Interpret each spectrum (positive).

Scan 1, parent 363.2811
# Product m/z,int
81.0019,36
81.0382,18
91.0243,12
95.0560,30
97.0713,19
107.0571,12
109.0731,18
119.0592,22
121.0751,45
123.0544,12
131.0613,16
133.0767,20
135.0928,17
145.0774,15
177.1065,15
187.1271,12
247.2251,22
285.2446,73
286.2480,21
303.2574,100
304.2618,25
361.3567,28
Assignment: Precursor loses C2H4O2 to 303.2574. tR 7.2 min.

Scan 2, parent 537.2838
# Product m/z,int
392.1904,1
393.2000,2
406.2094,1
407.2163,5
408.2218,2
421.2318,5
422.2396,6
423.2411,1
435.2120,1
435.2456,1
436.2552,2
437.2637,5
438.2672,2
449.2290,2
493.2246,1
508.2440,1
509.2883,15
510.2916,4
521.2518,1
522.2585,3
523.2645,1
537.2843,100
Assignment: Ranked ion formulas (unconfirmed): C27H41N2O9+, score 0.14. tR 7.1 min.

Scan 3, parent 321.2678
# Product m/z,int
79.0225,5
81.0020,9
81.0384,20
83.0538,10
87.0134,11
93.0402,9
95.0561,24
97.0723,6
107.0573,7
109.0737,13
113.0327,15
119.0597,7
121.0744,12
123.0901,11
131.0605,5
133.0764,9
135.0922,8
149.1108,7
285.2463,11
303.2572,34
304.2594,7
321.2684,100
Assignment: Precursor loses 2 H2O to 285.2463. Low-mass fragments fit 119.0597 C7H7N2+. tR 7.2 min.

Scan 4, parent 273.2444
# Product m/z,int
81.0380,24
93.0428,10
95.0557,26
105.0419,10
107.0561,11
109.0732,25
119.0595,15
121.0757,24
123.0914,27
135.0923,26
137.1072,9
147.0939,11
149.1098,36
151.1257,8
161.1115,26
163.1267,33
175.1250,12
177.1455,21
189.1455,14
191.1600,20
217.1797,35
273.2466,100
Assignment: Precursor loses C4H8 to 217.1797. tR 7.3 min.

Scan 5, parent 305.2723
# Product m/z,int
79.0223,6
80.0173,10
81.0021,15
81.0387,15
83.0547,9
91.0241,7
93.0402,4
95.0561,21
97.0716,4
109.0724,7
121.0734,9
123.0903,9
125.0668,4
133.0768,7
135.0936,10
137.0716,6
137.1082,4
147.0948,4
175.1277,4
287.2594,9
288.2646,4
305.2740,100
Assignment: Precursor loses H2O to 287.2594. tR 7.1 min.

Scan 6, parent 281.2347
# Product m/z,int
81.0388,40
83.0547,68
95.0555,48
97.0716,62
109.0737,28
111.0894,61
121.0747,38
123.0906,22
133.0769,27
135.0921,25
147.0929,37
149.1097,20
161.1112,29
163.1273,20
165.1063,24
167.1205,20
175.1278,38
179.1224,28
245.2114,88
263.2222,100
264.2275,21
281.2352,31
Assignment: Precursor loses H2O to 263.2222, 2 H2O to 245.2114. Low-mass fragments fit 135.0921 C8H11N2+. tR 7.1 min.

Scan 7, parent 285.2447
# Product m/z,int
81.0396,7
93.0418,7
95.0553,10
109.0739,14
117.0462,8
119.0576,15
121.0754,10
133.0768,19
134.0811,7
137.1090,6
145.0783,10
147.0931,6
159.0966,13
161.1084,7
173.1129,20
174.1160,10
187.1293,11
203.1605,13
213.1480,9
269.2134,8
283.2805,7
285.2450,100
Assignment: No confident match or formula. tR 7.2 min.

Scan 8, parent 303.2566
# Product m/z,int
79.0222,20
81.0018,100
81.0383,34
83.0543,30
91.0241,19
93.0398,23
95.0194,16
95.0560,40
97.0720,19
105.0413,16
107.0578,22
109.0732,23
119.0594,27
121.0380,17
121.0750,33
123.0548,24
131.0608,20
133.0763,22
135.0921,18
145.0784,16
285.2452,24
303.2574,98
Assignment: Precursor loses H2O to 285.2452. Low-mass fragments fit 135.0921 C8H11N2+, 133.0763 C8H9N2+, 131.0608 C8H7N2+. tR 7.1 min.

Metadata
Species: Homo sapiens
Acquired on: maXis
Treatment: storage in 100% ethanol
Material: feces on swab
Data set: 20200205 FecalKit LCMS Evaluation
